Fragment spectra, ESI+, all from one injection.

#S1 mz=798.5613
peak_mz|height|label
146.984|4|C4H4O4P+
184.074|100|
185.077|11|
207.996|4|
263.239|4|
599.501|12|C39H67O4+
600.510|13|
621.476|4|
780.557|5|C44H79NO8P+
795.465|3|
-> C44H81NO9P+; most likely C44H80NO9P as [M+H]+. No structure assigned. Likely class: Glycerophospholipids. Observed at 8.0 min.

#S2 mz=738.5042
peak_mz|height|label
120.966|64|
164.007|100|
575.515|50|
576.506|45|
597.480|89|
598.493|55|C35H69NO4P+
599.502|100|C39H67O4+
601.526|59|
695.459|43|C39H68O8P+
738.494|58|
-> Best ion formula, uncertain: C41H73NO8P+. Observed at 8.0 min.

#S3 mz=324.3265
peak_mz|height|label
102.093|4|
103.092|4|
135.115|4|
137.129|7|
213.067|4|
238.100|5|
242.215|5|
242.247|100|C15H32NO+
243.245|13|
244.877|5|
-> Composition C21H42NO+; not identified further. This scan alone may not settle the call. Observed at 8.0 min.

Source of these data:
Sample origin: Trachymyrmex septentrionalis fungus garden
Mass spectrometer: maXis
Method: C18 UHPLC, maXis Q-TOF ESI
Extract: DCM:MeOH 2:1
Material: fungus garden
Dataset: 20180213 NSF FGA metadata MassIVE
Keywords: Fungus-growing Ants, Trachymyrmex septentrionalis
